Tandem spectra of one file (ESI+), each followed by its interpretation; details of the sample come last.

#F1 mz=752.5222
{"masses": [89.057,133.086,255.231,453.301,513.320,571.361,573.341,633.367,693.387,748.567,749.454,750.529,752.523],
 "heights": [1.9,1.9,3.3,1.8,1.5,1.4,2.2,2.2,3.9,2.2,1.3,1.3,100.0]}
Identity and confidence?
Ion formula probably C42H75NO8P+. This scan alone may not settle the call. Retention 6.9 min.

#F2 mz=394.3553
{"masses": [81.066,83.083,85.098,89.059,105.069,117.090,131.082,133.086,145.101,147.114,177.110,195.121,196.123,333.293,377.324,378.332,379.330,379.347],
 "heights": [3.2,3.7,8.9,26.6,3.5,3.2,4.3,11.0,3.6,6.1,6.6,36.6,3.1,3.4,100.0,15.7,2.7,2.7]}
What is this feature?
Fragments with one fitting formula: 133.086 C6H13O3+, 89.059 C4H9O2+. Formula: undetermined. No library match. Retention 7.0 min.

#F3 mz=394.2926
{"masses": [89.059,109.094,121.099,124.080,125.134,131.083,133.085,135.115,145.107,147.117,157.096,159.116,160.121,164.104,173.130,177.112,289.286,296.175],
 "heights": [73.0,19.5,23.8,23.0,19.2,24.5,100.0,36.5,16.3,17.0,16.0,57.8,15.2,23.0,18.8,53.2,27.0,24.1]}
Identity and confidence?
Ion formula probably C23H40NO4+. Retention 7.2 min.

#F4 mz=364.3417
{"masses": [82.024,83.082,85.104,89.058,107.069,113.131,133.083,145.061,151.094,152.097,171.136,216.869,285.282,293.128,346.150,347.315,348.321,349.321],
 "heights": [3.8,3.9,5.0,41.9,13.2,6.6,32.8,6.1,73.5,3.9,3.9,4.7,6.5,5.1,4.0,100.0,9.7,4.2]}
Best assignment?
Neutral losses: NH3 to 347.315. Fragments with one fitting formula: 113.131 C8H17+, 107.069 C4H11O3+, 89.058 C4H9O2+. Formula: undetermined. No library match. Retention 7.4 min.

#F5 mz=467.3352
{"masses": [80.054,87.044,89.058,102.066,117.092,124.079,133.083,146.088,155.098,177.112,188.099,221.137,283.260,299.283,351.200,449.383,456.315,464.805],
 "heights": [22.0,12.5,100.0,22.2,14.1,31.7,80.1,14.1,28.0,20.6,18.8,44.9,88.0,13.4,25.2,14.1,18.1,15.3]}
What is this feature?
Ion formula probably C27H47O6+. This scan alone may not settle the call. Retention 7.4 min.

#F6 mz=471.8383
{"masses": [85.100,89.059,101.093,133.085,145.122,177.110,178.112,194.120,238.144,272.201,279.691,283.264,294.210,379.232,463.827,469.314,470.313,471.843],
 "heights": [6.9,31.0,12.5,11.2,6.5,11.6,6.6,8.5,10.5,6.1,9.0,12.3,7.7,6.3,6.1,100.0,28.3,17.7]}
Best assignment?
Fragments with one fitting formula: 145.122 C8H17O2+, 89.059 C4H9O2+, 85.100 C6H13+. Formula: undetermined. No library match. Retention 7.6 min.

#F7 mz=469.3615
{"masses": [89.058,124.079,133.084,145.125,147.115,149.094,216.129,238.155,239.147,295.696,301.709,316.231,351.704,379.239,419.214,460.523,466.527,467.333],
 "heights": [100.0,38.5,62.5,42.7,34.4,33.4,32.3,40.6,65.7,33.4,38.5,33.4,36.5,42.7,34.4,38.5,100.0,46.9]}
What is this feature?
Fragments with one fitting formula: 147.115 C11H15+. Formula: undetermined. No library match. Retention 7.6 min.

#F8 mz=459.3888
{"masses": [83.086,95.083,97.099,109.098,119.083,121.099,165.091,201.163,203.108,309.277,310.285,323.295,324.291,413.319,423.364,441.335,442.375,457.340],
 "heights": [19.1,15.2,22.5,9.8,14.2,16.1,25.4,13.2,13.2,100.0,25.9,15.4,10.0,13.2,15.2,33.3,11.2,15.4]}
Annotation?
Fragments with one fitting formula: 165.091 C10H13O2+. Formula: undetermined. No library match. Retention 7.8 min.

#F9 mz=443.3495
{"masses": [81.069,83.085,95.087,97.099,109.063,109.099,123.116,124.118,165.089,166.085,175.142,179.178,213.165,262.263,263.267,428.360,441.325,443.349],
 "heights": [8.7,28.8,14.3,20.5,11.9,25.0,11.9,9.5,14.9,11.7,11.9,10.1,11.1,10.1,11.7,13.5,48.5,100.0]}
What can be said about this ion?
Ion formula probably C29H47O3+. Retention 7.8 min.

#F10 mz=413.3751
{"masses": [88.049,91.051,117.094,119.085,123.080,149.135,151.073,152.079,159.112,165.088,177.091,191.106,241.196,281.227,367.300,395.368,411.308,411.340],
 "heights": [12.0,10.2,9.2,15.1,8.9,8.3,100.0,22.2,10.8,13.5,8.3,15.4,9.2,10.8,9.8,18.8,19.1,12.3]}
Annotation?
Ion formula probably C29H49O+. Much of the strong signal is not assigned to this ion. Retention 7.9 min.

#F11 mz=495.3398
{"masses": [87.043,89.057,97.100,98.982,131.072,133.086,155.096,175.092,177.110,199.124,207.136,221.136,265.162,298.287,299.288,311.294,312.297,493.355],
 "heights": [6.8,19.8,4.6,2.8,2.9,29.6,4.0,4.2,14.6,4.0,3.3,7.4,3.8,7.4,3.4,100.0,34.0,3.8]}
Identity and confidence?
Ion formula probably C30H48NaO4+. This scan alone may not settle the call. Retention 7.9 min.
Candidates for C30H48O4 [M+Na]+, with the chance of each: Corosolic acid, CC1CCC2(C(=O)O)CCC3(C)C(=CCC4C5(C)CC(O)C(O)C(C)(C)C5CCC43C)C2C1C: 7%; Maslinic acid, CC1(C)CCC2(C(=O)O)CCC3(C)C(=CCC4C5(C)CC(O)C(O)C(C)(C)C5CCC43C)C2C1: 3%; something else: 90%
Peak formulas, by exact mass: 87.043: C4H7O2+; 97.100: C7H13+; 311.294: C20H39O2+

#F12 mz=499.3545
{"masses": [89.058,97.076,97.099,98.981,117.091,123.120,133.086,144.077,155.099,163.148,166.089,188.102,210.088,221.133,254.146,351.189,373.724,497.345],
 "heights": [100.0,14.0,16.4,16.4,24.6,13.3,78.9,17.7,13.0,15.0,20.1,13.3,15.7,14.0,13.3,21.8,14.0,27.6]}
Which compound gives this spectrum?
Fragments with one fitting formula: 163.148 C12H19+, 133.086 C6H13O3+, 117.091 C6H13O2+, 97.076 C5H9N2+. Formula: undetermined. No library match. Retention 8.3 min.

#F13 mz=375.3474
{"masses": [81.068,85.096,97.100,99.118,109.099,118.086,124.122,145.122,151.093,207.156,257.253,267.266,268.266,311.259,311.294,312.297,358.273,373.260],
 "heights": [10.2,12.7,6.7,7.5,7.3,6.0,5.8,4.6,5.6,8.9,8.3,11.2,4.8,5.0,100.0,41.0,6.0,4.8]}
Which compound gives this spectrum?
Fragments with one fitting formula: 118.086 C5H12NO2+, 97.100 C7H13+. Formula: undetermined. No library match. Retention 8.3 min.

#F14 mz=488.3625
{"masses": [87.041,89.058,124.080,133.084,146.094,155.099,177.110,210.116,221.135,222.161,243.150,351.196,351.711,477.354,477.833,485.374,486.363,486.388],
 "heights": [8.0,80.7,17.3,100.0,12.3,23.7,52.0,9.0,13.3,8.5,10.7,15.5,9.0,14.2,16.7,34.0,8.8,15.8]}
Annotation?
Fragments with one fitting formula: 89.058 C4H9O2+. Formula: undetermined. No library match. Retention 8.3 min.

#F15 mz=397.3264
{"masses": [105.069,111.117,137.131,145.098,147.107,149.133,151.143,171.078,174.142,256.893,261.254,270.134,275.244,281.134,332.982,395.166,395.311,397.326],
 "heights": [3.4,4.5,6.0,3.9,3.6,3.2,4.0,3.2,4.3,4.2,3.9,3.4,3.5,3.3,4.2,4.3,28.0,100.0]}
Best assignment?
Fragments with one fitting formula: 149.133 C11H17+, 111.117 C8H15+, 105.069 C8H9+. Formula: undetermined. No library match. Retention 8.3 min.

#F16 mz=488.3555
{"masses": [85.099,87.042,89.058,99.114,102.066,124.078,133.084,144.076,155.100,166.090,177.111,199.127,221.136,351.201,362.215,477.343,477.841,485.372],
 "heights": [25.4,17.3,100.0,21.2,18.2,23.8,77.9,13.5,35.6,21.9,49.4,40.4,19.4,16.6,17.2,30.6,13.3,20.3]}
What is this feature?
Ion formula probably C26H50NO7+. This scan alone may not settle the call. Retention 8.3 min.
Peak formulas, by exact mass: 362.215: C17H32NO7+

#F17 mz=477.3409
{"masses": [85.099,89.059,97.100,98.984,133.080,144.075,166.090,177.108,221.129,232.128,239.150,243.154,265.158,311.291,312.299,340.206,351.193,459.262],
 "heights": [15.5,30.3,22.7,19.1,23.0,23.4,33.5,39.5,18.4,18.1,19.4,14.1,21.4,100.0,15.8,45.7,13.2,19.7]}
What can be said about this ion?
Ion formula probably C25H49O8+. This scan alone may not settle the call. Retention 8.3 min.

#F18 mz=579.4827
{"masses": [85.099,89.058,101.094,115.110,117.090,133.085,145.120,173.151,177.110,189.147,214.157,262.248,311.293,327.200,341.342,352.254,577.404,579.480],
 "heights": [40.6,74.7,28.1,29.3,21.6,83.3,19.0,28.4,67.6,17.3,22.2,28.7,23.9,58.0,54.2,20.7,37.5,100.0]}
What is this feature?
Ion formula probably C32H67O8+. This scan alone may not settle the call. Retention 8.5 min.
Candidates for C32H66O8 [M+H]+, with the chance of each: CCCCCCCCCCCCCCCCCCOCCOCCOCCOCCOCCOCCOCCO: 13%; CCCCCCCCCCOCC(O)COCCOCCOCCOCC(O)COCCCCCCCCCC: 6%; CCCCCCCCCCCCOCCOCCOCCOCCOCCOCCOCCOCCCCCC: 3%; CCCCCCCCCCCCCOCCOCCOCCOCCOCCOCCOCCOCC(C)CC: 3%; CCCCCCCCCCOCCOCCOCCOCCOCCOCCOCCOCCCCCCCC: 3%; something else: 72%
Peak formulas, by exact mass: 115.110: C7H15O+; 117.090: C6H13O2+; 189.147: C10H21O3+; 311.293: C20H39O2+; 327.200: C14H31O8+; 579.480: C32H67O8+ precursor

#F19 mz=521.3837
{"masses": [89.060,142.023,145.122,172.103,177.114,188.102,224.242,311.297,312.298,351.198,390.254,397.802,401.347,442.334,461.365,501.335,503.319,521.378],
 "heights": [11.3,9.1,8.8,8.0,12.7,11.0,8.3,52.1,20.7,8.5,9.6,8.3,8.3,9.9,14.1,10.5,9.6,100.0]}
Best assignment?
Fragments with one fitting formula: 145.122 C8H17O2+, 89.060 C4H9O2+. Formula: undetermined. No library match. Retention 8.6 min.

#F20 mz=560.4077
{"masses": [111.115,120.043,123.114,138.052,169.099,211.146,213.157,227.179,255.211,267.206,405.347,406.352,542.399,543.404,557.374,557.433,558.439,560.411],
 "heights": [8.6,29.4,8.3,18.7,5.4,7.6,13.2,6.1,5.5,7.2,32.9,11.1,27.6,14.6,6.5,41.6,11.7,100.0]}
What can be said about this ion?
Neutral losses: H2O to 542.399. Formula: undetermined. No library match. Retention 8.7 min.

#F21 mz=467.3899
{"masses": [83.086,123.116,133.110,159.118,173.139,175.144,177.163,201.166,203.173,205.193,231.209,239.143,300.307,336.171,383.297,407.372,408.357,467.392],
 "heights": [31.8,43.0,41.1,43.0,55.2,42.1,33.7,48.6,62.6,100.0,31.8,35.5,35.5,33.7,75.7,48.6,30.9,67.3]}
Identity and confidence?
Fragments with one fitting formula: 123.116 C9H15+, 83.086 C6H11+. Formula: undetermined. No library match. Retention 9.0 min.

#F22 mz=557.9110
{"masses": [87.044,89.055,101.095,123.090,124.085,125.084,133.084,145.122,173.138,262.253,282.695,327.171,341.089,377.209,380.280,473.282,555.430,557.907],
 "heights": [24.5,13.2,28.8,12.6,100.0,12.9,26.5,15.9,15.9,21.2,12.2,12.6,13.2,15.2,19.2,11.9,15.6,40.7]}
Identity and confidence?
Fragments with one fitting formula: 173.138 C7H17N4O+, 145.122 C8H17O2+, 87.044 C4H7O2+. Formula: undetermined. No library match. Retention 9.1 min.

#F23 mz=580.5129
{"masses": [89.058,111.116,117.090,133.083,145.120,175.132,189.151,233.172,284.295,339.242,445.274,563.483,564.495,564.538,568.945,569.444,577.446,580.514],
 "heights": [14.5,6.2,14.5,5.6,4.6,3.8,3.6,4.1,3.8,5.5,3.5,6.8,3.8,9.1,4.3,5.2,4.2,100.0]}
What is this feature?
Fragments with one fitting formula: 111.116 C8H15+. Formula: undetermined. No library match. Retention 9.1 min.

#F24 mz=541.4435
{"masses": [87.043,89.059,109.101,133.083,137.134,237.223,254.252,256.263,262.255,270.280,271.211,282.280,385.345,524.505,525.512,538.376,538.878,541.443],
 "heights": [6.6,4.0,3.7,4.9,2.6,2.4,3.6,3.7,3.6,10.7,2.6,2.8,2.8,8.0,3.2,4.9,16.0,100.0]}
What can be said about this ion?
Fragments with one fitting formula: 109.101 C8H13+, 89.059 C4H9O2+, 87.043 C4H7O2+. Formula: undetermined. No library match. Retention 9.1 min.

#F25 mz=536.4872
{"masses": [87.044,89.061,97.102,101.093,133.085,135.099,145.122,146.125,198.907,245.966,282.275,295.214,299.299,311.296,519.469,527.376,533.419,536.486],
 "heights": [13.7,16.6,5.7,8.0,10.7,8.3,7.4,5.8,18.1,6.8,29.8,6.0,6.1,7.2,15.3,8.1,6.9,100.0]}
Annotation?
Fragments with one fitting formula: 145.122 C8H17O2+, 87.044 C4H7O2+. Formula: undetermined. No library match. Retention 9.1 min.

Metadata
Species: Homo sapiens
Instrument: maXis
Study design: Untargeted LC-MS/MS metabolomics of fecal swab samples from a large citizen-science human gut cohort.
Material: feces
Clinical group: unhealthy (not otherwise specified)
Extract: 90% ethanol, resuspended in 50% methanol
Project: AmericanGut3K dataset
